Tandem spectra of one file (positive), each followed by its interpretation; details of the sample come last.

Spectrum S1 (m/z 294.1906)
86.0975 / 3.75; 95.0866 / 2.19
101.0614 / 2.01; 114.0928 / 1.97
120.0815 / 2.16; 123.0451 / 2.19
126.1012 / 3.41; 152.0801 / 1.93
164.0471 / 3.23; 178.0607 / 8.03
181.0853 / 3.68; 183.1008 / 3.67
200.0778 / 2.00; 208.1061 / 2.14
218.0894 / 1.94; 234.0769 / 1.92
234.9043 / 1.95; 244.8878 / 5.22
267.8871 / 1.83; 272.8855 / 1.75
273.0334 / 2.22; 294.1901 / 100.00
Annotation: Ion formula probably C13H28NO6+. This ion alone may not settle the call. tR 67 s.

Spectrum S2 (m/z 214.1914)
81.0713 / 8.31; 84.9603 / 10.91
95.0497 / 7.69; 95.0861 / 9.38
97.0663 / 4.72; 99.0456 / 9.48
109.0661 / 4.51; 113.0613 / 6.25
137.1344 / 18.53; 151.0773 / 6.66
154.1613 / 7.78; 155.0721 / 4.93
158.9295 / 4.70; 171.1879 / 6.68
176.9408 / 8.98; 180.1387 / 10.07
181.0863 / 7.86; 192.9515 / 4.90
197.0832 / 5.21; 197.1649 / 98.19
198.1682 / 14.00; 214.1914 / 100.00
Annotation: Ion formula probably C11H24N3O+. The call may need more than this one scan. (p = 0.75). tR 76 s.
Possible structures for C11H23N3O [M+H]+ (probability): (5-amino-1,3,3-trimethylcyclohexyl)methylurea, CC1(C)CC(N)CC(C)(CNC(N)=O)C1 (15%); [3-(aminomethyl)-3,5,5-trimethylcyclohexyl]urea, CC1(C)CC(NC(N)=O)CC(C)(CN)C1 (3%); not listed (82%)
Assigned peaks: 95.0497: C6H7O+; 95.0861: C7H11+; 197.1649: C11H21N2O+ loss of NH3; 214.1914: C11H24N3O+ (precursor)

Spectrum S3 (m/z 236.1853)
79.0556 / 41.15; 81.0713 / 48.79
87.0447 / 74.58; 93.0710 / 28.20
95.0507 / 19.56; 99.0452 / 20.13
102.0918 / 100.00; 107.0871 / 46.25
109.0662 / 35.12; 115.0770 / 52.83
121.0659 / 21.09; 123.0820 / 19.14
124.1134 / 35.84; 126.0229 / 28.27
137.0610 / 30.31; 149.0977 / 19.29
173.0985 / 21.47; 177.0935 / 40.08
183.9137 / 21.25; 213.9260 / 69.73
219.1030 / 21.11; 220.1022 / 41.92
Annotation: Ion formula probably C11H26NO4+. tR 100 s.

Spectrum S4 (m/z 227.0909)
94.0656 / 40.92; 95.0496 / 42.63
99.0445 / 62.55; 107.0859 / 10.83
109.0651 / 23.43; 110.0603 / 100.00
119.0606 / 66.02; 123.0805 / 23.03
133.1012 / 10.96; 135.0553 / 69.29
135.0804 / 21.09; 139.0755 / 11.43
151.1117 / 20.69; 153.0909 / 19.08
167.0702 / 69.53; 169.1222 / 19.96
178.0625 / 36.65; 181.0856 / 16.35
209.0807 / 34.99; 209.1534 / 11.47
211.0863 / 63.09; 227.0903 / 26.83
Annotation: Ion formula probably C11H15O5+. (p = 0.63). tR 115 s.
Assigned peaks: 95.0496: C6H7O+; 99.0445: C5H7O2+; 107.0859: C8H11+; 109.0651: C7H9O+; 123.0805: C8H11O+; 135.0804: C9H11O+ loss of C2H4O4; 139.0755: C8H11O2+ loss of C3H4O3; 153.0909: C9H13O2+ loss of C2H2O3; 167.0702: C9H11O3+ loss of C2H4O2; 178.0625: C10H10O3+•; 181.0856: C10H13O3+ loss of CH2O2; 209.0807: C11H13O4+ loss of H2O; 227.0903: C11H15O5+ (precursor)

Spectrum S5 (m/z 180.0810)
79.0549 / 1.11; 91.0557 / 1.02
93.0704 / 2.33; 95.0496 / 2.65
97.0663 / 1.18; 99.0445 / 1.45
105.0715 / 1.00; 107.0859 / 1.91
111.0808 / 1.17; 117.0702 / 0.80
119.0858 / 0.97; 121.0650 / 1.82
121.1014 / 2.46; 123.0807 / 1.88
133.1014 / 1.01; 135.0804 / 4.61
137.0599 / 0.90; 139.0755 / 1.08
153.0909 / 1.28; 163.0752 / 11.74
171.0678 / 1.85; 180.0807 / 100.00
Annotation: Small ions: 79.0549 C6H7+. Formula: undetermined. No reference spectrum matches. tR 125 s.

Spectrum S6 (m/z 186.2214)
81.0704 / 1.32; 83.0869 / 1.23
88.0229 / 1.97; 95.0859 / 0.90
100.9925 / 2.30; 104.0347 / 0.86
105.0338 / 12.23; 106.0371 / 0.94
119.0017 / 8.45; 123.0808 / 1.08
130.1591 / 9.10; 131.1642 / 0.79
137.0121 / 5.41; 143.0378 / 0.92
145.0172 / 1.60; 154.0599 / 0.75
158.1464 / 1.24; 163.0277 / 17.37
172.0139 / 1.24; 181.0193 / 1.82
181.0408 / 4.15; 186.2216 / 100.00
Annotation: Ion formula probably C12H28N+. tR 177 s.

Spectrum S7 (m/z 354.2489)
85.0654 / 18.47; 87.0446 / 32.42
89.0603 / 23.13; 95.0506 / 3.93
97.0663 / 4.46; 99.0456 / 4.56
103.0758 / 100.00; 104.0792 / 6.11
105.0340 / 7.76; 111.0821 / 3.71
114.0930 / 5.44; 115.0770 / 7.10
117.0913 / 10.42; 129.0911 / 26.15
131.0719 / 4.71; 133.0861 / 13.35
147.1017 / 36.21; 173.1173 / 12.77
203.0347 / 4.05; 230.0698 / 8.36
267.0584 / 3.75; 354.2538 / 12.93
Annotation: C16H36NO7+; most likely C16H32O7 as [M+NH4]+. No structure assigned. Likely class: Organooxygen compounds. (p = 0.84). tR 179 s.
Assigned peaks: 85.0654: C5H9O+; 87.0446: C4H7O2+; 89.0603: C4H9O2+; 103.0758: C5H11O2+; 105.0340: C7H5O+; 117.0913: C6H13O2+; 129.0911: C7H13O2+; 147.1017: C7H15O3+; 173.1173: C9H17O3+

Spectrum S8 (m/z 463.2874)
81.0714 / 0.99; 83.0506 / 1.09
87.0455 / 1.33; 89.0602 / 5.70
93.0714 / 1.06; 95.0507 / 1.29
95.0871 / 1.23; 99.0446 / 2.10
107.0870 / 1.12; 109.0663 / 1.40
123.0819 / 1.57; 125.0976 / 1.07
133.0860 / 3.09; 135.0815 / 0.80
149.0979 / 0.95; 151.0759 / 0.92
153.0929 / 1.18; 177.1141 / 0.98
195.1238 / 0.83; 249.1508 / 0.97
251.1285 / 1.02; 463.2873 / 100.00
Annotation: Ion formula probably C21H44NaO9+. This ion alone may not settle the call. tR 185 s.

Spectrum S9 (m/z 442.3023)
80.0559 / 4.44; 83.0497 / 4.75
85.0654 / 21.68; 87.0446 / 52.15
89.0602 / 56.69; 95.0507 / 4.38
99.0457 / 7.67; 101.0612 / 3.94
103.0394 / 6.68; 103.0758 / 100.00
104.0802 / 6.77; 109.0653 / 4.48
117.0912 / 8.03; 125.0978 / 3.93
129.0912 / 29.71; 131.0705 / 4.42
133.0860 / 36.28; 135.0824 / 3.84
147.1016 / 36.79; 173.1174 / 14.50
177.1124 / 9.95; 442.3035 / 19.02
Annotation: C20H44NO9+; most likely C20H40O9 as [M+NH4]+. No structure assigned. (p = 0.89). tR 189 s.
Possible structures for C20H40O9 [M+NH4]+ (probability): C=CCOCCOCCOCCOCCOCCOCCOCCOCCOC (44%); COCCOCCOCCOCCOCCOCCOCCC(=O)OC(C)(C)C (4%); C=C(C)OCCOCCOCCOCCOCCOCCOCCOCCOC (in silico) (3%); not listed (49%)
Assigned peaks: 83.0497: C5H7O+; 85.0654: C5H9O+; 87.0446: C4H7O2+; 89.0602: C4H9O2+; 103.0394: C4H7O3+; 103.0758: C5H11O2+; 109.0653: C7H9O+; 117.0912: C6H13O2+; 129.0912: C7H13O2+; 131.0705: C6H11O3+; 147.1016: C7H15O3+; 173.1174: C9H17O3+; 177.1124: C8H17O4+; 442.3035: C20H44NO9+ (precursor)

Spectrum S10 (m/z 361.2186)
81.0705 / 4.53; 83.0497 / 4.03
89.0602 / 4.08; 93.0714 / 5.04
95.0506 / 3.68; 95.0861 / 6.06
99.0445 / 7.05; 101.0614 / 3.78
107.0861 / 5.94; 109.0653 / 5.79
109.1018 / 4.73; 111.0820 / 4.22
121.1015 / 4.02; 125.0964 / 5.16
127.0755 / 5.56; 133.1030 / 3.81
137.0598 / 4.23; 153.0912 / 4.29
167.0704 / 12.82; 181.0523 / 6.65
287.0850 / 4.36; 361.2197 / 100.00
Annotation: Composition C16H34NaO7+; not identified further. This ion alone may not settle the call. tR 190 s.

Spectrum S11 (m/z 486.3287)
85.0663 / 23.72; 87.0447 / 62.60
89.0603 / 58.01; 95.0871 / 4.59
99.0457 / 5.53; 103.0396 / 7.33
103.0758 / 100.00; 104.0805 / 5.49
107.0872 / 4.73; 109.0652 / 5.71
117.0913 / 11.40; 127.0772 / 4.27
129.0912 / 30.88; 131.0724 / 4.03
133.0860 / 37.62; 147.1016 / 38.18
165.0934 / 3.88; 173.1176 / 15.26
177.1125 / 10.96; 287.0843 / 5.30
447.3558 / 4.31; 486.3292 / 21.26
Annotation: [M+NH4]+ of C22H44O10; best candidate, uncertain: C=CCOCCOCCOCCOCCOCCOCCOCCOCCOCCOC. Likely class: Organooxygen compounds. (p = 0.59). tR 192 s.
Possible structures for C22H44O10 [M+NH4]+ (probability): C=CCOCCOCCOCCOCCOCCOCCOCCOCCOCCOC (59%); not listed (41%)
Assigned peaks: 87.0447: C4H7O2+; 89.0603: C4H9O2+; 103.0396: C4H7O3+; 103.0758: C5H11O2+; 109.0652: C7H9O+; 117.0913: C6H13O2+; 129.0912: C7H13O2+; 147.1016: C7H15O3+; 173.1176: C9H17O3+; 177.1125: C8H17O4+; 486.3292: C22H48NO10+ (precursor)

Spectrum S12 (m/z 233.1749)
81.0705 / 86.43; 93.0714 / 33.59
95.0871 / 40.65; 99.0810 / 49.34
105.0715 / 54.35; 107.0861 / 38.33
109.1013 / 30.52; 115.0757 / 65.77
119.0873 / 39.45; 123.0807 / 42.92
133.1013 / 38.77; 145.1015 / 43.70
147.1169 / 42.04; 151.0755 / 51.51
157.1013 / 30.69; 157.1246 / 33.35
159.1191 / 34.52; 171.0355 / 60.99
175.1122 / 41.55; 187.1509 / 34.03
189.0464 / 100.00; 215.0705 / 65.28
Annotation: Ion formula probably C12H25O4+. The call may need more than this one scan. Much of the strong signal is not assigned to this ion. tR 193 s.

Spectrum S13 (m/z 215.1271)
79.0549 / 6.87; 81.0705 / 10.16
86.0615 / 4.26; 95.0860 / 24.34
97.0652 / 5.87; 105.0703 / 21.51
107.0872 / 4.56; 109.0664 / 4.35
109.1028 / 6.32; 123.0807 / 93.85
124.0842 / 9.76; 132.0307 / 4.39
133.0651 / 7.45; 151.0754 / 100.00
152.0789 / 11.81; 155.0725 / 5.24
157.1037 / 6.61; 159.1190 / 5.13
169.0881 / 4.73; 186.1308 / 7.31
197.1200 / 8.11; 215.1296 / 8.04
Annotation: C11H19O4+; most likely C11H18O4 as [M+H]+. No structure assigned. (p = 0.90). tR 194 s.
Assigned peaks: 79.0549: C6H7+; 81.0705: C6H9+; 95.0860: C7H11+; 97.0652: C6H9O+; 105.0703: C8H9+; 123.0807: C8H11O+ loss of C3H8O3; 133.0651: C9H9O+ loss of C2H10O3; 151.0754: C9H11O2+ loss of C2H8O2; 215.1296: C11H19O4+ (precursor)

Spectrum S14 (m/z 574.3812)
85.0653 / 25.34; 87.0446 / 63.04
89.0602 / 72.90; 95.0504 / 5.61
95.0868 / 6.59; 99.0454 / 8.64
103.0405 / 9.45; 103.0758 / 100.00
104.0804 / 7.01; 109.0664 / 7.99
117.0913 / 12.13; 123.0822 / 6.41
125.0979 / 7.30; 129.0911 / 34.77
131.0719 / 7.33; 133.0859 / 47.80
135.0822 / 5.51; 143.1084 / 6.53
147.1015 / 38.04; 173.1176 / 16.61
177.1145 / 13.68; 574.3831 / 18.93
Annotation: Ion formula probably C26H56NO12+. This scan alone may not settle the call. (p = 0.63). tR 199 s.
Assigned peaks: 85.0653: C5H9O+; 87.0446: C4H7O2+; 89.0602: C4H9O2+; 103.0758: C5H11O2+; 117.0913: C6H13O2+; 129.0911: C7H13O2+; 147.1015: C7H15O3+; 173.1176: C9H17O3+; 177.1145: C11H15NO+•; 574.3831: C26H56NO12+ (precursor)

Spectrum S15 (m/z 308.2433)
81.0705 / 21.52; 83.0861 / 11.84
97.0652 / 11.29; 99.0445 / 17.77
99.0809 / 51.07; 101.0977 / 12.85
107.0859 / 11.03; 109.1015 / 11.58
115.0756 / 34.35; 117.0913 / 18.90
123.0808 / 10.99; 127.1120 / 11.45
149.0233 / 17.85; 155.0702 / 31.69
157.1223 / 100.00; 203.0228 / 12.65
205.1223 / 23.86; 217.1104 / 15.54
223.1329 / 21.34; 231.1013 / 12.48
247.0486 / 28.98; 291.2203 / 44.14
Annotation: C15H34NO5+; most likely C15H30O5 as [M+NH4]+. No structure assigned. (p = 0.77). tR 225 s.
Assigned peaks: 81.0705: C6H9+; 83.0861: C6H11+; 97.0652: C6H9O+; 99.0445: C5H7O2+; 99.0809: C6H11O+; 107.0859: C8H11+; 109.1015: C8H13+; 115.0756: C6H11O2+; 117.0913: C6H13O2+; 123.0808: C8H11O+; 127.1120: C8H15O+; 155.0702: C8H11O3+; 157.1223: C9H17O2+

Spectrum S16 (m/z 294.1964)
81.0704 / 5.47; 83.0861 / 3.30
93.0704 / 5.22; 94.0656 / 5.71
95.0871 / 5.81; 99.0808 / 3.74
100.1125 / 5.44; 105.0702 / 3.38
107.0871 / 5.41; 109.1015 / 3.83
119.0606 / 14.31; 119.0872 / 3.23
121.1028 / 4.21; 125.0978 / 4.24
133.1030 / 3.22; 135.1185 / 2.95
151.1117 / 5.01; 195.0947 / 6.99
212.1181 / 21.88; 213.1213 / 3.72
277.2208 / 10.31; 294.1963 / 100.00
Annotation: Small ions: 119.0606 C7H7N2+, 109.1015 C8H13+, 105.0702 C8H9+, 100.1125 C6H14N+, 99.0808 C6H11O+, 94.0656 C6H8N+, 93.0704 C7H9+, 83.0861 C6H11+, 81.0704 C6H9+. Formula: undetermined. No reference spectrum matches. tR 232 s.

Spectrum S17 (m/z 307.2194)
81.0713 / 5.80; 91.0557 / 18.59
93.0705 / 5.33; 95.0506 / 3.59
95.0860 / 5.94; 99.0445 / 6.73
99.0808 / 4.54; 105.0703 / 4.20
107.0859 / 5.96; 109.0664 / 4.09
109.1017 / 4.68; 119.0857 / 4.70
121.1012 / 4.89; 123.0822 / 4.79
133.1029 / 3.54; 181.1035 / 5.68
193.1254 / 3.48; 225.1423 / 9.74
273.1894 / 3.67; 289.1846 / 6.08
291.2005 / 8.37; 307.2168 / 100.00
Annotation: Small ions: 121.1012 C9H13+, 119.0857 C9H11+, 109.1017 C8H13+, 107.0859 C8H11+, 105.0703 C8H9+, 99.0808 C6H11O+, 99.0445 C5H7O2+, 95.0860 C7H11+, 93.0705 C7H9+. Formula: undetermined. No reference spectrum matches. tR 252 s.

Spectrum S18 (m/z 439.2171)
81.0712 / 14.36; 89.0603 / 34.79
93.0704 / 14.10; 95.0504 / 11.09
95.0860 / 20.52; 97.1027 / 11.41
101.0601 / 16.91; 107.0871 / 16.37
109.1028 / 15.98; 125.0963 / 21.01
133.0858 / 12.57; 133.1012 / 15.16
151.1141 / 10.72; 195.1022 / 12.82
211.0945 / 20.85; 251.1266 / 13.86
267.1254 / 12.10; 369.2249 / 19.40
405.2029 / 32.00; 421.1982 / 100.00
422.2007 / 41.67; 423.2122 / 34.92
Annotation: Small ions: 125.0963 C8H13O+, 101.0601 C5H9O2+, 95.0860 C7H11+, 93.0704 C7H9+, 89.0603 C4H9O2+. Possible markers: 89.0603 (polyethylene glycol unit). Formula: undetermined. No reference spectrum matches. tR 260 s.

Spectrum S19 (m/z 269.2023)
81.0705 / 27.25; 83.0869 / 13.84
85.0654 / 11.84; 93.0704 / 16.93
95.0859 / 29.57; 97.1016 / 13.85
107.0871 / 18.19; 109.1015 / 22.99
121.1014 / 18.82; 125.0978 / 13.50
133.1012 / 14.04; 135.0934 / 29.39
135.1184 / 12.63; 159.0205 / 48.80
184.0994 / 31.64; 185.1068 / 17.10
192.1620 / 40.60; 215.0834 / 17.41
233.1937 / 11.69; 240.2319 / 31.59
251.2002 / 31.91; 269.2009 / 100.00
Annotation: Small ions: 121.1014 C9H13+, 109.1015 C8H13+, 97.1016 C7H13+, 95.0859 C7H11+, 93.0704 C7H9+, 81.0705 C6H9+. Formula: undetermined. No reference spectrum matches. tR 261 s.

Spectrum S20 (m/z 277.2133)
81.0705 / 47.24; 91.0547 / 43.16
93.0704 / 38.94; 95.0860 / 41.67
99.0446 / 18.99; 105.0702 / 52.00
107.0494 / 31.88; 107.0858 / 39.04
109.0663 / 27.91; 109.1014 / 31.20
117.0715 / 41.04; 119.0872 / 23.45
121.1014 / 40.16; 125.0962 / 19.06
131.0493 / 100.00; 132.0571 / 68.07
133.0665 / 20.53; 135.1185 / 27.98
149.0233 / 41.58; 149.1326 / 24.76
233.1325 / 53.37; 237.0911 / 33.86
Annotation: Small ions: 125.0962 C8H13O+, 109.1014 C8H13+, 99.0446 C5H7O2+, 95.0860 C7H11+, 81.0705 C6H9+. Formula: undetermined. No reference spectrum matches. tR 261 s.

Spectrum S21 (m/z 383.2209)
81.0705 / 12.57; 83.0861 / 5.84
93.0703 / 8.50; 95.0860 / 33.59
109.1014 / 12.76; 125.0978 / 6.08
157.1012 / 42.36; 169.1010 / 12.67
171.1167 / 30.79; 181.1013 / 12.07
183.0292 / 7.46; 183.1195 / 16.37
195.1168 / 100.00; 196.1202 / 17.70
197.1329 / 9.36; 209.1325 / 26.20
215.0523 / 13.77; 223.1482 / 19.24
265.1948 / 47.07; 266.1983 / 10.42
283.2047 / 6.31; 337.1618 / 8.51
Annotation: Composition C24H31O4+; not identified further. Likely class: Prenol lipids. This scan alone may not settle the call. (p = 0.93). tR 262 s.
Assigned peaks: 81.0705: C6H9+; 83.0861: C6H11+; 93.0703: C7H9+; 95.0860: C7H11+; 109.1014: C8H13+; 157.1012: C12H13+; 169.1010: C13H13+; 171.1167: C13H15+; 181.1013: C14H13+; 195.1168: C15H15+; 197.1329: C15H17+; 209.1325: C16H17+; 223.1482: C17H19+; 265.1948: C20H25+

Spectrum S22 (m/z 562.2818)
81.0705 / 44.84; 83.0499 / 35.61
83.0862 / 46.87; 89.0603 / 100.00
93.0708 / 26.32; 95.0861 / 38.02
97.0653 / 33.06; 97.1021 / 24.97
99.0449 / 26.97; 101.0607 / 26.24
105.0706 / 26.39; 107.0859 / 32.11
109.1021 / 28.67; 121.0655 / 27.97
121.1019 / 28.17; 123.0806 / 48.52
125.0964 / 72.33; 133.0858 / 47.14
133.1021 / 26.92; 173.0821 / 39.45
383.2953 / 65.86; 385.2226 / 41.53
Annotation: Small ions: 125.0964 C8H13O+, 123.0806 C8H11O+, 121.1019 C9H13+, 121.0655 C8H9O+, 109.1021 C8H13+, 107.0859 C8H11+, 105.0706 C8H9+, 99.0449 C5H7O2+, 97.1021 C7H13+, 97.0653 C6H9O+, 95.0861 C7H11+, 93.0708 C7H9+, 89.0603 C4H9O2+, 83.0862 C6H11+, 83.0499 C5H7O+, 81.0705 C6H9+. Possible markers: 89.0603 (polyethylene glycol unit). Formula candidates: C30H44NO7S+, score 0.19. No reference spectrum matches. tR 273 s.

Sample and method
Listed for the study as a whole: Homo sapiens, environmental samples
Mass spectrometer: Orbitrap (Q-Exactive)
Study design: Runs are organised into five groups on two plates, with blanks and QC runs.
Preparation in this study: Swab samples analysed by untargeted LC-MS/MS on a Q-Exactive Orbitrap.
Material: swab
